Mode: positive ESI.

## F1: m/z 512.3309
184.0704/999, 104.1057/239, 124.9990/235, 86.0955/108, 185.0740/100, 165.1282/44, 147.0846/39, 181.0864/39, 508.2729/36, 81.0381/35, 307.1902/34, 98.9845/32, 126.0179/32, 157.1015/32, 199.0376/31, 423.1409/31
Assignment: Small ions: 104.1057 C5H14NO+, 86.0955 C5H12N+. Formula: undetermined. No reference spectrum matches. RT 6.2 min.

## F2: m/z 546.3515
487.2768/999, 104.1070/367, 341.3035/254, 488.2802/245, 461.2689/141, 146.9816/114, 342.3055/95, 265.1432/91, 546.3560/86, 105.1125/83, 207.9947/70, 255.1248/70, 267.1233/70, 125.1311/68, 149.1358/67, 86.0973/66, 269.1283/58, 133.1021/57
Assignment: Tentatively the lipid LPC 18:0 (C26H54NO7P, [M+Na]+). (p = 0.58). RT 7.4 min.
Peak assignments: 86.0973: C5H12N+ | 104.1070: C5H14NO+ | 125.1311: C9H17+ | 146.9816: C2H5NaO4P+ | 265.1432: C15H21O4+ | 341.3035: C21H41O3+ | 487.2768: C23H45NaO7P+ | 546.3560: C26H54NNaO7P+ (precursor)

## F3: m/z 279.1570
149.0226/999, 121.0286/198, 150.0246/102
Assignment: Tentatively Dibutyl phthalate, CCCCOC(=O)c1ccccc1C(=O)OCCCC or a related isomer (C16H22O4, [M+H]+). (p = 0.52). RT 7.3 min.
Candidates for C16H22O4 [M+H]+, with the chance of each: Dibutyl phthalate, CCCCOC(=O)c1ccccc1C(=O)OCCCC 0.52 | Diisobutyl phthalate, CC(C)COC(=O)c1ccccc1C(=O)OCC(C)C 0.15 | MEHP, CCCCC(CC)COC(=O)c1ccccc1C(=O)O 0.03 | not listed 0.30
Peak assignments: 121.0286: C7H5O2+ | 149.0226: C8H5O3+

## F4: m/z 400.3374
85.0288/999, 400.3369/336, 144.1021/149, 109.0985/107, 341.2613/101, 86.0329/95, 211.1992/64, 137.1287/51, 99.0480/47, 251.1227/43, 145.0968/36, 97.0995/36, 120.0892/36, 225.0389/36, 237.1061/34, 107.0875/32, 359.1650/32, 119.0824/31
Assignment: Composition C23H46NO4+; not identified further. A better scan would help confirm this. (p = 0.97). RT 7.5 min.
Peak assignments: 85.0288: C4H5O2+ | 144.1021: C7H14NO2+ | 400.3369: C23H46NO4+ (precursor)

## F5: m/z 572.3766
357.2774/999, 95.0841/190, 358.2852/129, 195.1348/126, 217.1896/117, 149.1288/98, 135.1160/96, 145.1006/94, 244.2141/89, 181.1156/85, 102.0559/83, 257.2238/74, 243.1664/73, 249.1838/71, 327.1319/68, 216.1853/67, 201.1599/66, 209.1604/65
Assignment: Tentative composition C30H54NO9+. Another ion of the same compound would help confirm this. Some main peaks are unassigned, so the spectrum may be mixed. RT 5.4 min.

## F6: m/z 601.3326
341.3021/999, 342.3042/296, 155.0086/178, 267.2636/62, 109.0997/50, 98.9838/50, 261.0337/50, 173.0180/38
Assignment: Likely the lipid LPI 18:0 (C27H53O12P, [M+H]+). (p = 0.75). RT 7.1 min.
Peak assignments: 98.9838: H4O4P+ | 109.0997: C8H13+ | 155.0086: C3H8O5P+ | 341.3021: C21H41O3+

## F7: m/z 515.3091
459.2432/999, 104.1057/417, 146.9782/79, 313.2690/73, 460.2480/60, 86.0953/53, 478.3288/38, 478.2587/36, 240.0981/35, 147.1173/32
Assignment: Small ions: 104.1057 C5H14NO+, 86.0953 C5H12N+. Formula: undetermined. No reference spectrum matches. RT 6.7 min.

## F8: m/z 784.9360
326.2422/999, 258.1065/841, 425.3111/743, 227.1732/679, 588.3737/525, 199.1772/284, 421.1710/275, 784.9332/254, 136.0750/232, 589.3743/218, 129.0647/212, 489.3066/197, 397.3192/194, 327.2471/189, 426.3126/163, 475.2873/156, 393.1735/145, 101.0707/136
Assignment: Small ions: 101.0707 C4H9N2O+. Formula: undetermined. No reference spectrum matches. RT 4.8 min.

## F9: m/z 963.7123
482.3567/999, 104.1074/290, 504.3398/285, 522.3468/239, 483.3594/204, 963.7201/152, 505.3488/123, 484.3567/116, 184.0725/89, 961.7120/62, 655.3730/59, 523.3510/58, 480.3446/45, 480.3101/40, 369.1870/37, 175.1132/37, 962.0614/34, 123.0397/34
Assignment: Tentatively the lipid LPC O-16:0 (C24H52NO6P, [2M+H]+). Another ion of the same compound would help confirm this. (p = 0.53). RT 6.9 min.
Peak assignments: 104.1074: C5H14NO+ | 184.0725: C5H15NO4P+ | 963.7201: C48H105N2O12P2+ (precursor)

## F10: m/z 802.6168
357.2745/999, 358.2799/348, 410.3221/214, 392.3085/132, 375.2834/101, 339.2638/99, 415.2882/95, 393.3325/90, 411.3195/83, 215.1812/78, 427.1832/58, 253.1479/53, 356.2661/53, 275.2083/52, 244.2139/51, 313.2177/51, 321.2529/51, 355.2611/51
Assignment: Tentative composition C48H84NO8+. Another ion of the same compound would help confirm this. (p = 0.76). RT 5.6 min.
Peak assignments: 339.2638: C24H35O+ | 355.2611: C24H35O2+ | 357.2745: C24H37O2+ | 393.3325: C25H45O3+ | 410.3221: C24H44NO4+

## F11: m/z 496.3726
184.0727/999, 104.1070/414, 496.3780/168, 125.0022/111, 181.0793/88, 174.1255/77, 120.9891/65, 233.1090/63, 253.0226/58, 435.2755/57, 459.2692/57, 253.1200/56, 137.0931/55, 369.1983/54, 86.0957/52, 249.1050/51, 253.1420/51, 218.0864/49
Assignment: Likely formula C25H54NO6P ([M+H]+, ion C25H55NO6P+). (p = 0.93). RT 7.2 min.
Candidates for C25H54NO6P [M+H]+, with the chance of each: 1-O-hexadecyl-2-C-methyl-3-phosphatidylcholine, CCCCCCCCCCCCCCCCOCC(C)(O)COP(=O)([O-])OCC[N+](C)(C)C 0.30 | 1-O-Hexadecyl-2-O-methyl-rac-glycero-3-phosphocholine, CCCCCCCCCCCCCCCCOCC(COP(=O)([O-])OCC[N+](C)(C)C)OC 0.06 | not listed 0.64
Peak assignments: 86.0957: C5H12N+ | 104.1070: C5H14NO+ | 174.1255: C12H16N+ | 184.0727: C5H15NO4P+ | 496.3780: C25H55NO6P+ (precursor)

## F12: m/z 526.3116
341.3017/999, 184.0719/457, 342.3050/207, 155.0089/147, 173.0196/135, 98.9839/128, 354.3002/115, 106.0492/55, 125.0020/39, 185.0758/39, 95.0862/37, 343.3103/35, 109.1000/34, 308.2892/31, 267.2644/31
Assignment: Tentatively the lipid LPS 18:0 (C24H48NO9P, [M+H]+). (p = 0.57). RT 7.3 min.
Peak assignments: 98.9839: H4O4P+ | 106.0492: C3H8NO3+ | 155.0089: C3H8O5P+ | 173.0196: C3H10O6P+ | 184.0719: C5H15NO4P+ | 341.3017: C21H41O3+ | 354.3002: C21H40NO3+

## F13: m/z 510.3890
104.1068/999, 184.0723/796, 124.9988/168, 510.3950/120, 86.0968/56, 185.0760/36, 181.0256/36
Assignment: Likely the lipid LPC O-18:0 (C26H56NO6P, [M+H]+). (p = 0.77). RT 7.6 min.
Peak assignments: 86.0968: C5H12N+ | 104.1068: C5H14NO+ | 124.9988: C2H6O4P+ | 184.0723: C5H15NO4P+ | 510.3950: C26H57NO6P+ (precursor)

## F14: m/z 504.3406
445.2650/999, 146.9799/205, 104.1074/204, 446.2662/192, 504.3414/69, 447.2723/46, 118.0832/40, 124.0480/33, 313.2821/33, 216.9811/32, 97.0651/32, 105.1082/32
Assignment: Tentative composition C24H52NNaO6P+. Class: Glycerophospholipids. (p = 0.62). RT 6.8 min.
Peak assignments: 104.1074: C5H14NO+ | 146.9799: C2H5NaO4P+ | 445.2650: C21H43NaO6P+ | 504.3414: C24H52NNaO6P+ (precursor)

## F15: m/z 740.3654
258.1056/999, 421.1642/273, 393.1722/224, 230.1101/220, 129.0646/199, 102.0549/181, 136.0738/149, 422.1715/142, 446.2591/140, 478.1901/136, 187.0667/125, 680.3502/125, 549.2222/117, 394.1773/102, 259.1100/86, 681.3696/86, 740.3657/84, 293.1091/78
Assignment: Losses from the precursor: C2H4O2 to 680.3502. Small ions: 102.0549 C4H8NO2+. Formula: undetermined. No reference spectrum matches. RT 4.6 min.

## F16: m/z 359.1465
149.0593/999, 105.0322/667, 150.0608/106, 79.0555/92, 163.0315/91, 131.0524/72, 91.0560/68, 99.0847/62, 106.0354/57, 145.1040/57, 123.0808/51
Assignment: [M+H]+ of C20H22O6, probably Triethylene glycol dibenzoate, O=C(OCCOCCOCCOC(=O)c1ccccc1)c1ccccc1. A better scan would help confirm this. (p = 0.73). RT 6.4 min.
Candidates for C20H22O6 [M+H]+, with the chance of each: Triethylene glycol dibenzoate, O=C(OCCOCCOCCOC(=O)c1ccccc1)c1ccccc1 0.73 | 2-[2-[2-(2-benzoyloxyethoxy)ethoxy]ethyl]benzoic acid, O=C(OCCOCCOCCc1ccccc1C(=O)O)c1ccccc1 0.03 | not listed 0.24
Peak assignments: 105.0322: C7H5O+ benzoyl | 123.0808: C8H11O+ | 149.0593: C9H9O2+ (*CCOC(=O)c1ccccc1)

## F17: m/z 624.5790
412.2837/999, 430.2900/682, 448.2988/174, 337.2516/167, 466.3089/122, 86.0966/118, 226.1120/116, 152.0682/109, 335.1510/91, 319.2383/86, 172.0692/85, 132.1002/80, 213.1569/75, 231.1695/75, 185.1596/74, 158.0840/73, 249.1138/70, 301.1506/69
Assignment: Small ions: 86.0966 C5H12N+. Formula: undetermined. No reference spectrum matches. RT 4.7 min.

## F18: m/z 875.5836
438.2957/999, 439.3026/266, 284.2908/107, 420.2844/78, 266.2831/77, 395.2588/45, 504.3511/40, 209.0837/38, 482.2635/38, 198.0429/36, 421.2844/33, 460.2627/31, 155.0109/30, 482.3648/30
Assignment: Tentative composition C42H89N2O12P2+. Another ion of the same compound would help confirm this. (p = 0.69). RT 6.8 min.
Peak assignments: 266.2831: C18H36N+

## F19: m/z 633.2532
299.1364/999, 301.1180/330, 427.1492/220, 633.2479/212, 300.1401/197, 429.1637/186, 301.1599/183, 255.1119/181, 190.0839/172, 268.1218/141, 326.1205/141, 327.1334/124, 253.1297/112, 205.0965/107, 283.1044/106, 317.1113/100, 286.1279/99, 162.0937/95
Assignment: Tentative composition C33H37N4O9+. This spectrum alone may not be enough to confirm it. (p = 0.66). RT 5.5 min.
Peak assignments: 205.0965: C11H13N2O2+ | 255.1119: C15H15N2O2+ | 286.1279: C13H20NO6+ | 299.1364: C17H19N2O3+ | 301.1180: C16H17N2O4+ | 301.1599: C10H25N2O8+ | 317.1113: C16H17N2O5+ | 327.1334: C18H19N2O4+ | 429.1637: C22H25N2O7+ | 633.2479: C33H37N4O9+ (precursor)

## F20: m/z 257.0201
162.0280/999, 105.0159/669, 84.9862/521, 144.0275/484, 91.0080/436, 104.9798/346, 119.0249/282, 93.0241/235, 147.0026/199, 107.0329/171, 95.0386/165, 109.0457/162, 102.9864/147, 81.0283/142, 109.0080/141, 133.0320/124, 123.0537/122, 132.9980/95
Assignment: Ranked ion formulas (unconfirmed): C10H10FN2OS2+ (79% of fragment height). Top candidate: [M+H]+ of C10H9FN2OS2. If C10H10FN2OS2+: peaks explained: 144.0275 C6H7FNS+, 123.0537 C6H7N2O+, 105.0159 C4H6FS+, 84.9862 C2HN2S+. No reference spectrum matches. RT 4.9 min.

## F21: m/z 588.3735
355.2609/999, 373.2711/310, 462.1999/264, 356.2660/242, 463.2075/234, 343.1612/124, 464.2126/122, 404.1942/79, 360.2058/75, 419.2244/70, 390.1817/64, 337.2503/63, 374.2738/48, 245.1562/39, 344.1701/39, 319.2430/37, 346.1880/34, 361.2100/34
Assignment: Tentative composition C30H54NO10+. Another ion of the same compound would help confirm this. Some main peaks are unassigned, so the spectrum may be mixed. RT 5.0 min.

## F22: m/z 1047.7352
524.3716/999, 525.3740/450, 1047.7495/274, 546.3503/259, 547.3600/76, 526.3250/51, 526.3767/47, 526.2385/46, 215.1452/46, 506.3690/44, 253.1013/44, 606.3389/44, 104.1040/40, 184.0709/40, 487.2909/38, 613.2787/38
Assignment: Composition C52H109N2O14P2+; not identified further. Some main peaks are unassigned, so the spectrum may be mixed. RT 7.4 min.

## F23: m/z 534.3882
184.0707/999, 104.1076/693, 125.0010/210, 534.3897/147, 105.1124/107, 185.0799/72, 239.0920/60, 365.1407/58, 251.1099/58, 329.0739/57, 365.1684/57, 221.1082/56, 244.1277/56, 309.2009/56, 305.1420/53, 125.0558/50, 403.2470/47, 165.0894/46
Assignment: Composition C28H57NO6P+; not identified further. Some main peaks are unassigned, so the spectrum may be mixed. RT 7.2 min.

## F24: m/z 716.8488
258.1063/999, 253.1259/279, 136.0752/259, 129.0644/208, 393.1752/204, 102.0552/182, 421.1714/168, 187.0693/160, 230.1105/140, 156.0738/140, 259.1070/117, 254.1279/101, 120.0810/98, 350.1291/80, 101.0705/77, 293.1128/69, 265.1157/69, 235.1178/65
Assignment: Small ions: 102.0552 C4H8NO2+, 101.0705 C4H9N2O+. Formula: undetermined. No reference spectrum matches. RT 4.7 min.

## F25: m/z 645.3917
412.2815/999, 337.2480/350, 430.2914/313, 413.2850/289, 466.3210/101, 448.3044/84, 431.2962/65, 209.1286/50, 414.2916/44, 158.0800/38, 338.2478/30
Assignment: Tentative composition C32H57N2O11+. Another ion of the same compound would help confirm this. (p = 0.87). RT 4.7 min.
Peak assignments: 209.1286: C11H17N2O2+ | 448.3044: C26H42NO5+

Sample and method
The study covers: Homo sapiens, Bacteria
MS platform: Orbitrap Fusion
Preparation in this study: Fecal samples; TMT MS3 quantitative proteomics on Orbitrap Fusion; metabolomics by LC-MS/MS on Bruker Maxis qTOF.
Project: UC Severity Multiomics MSV000082094
Tags: Ulcerative Colitis, Metaproteomics, Quantitative Proteomics
